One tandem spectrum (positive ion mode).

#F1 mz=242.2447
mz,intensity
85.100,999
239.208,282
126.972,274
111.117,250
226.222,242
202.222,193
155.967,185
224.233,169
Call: Precursor loses H2O to 224.233. RT 7.5 min.

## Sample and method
Sample origin: Homo sapiens
Acquired on: maXis
Study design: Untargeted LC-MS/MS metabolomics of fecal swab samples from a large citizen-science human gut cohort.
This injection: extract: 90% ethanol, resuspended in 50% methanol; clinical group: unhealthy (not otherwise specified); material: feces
Project: AmericanGut3K dataset
Tags: Fecal
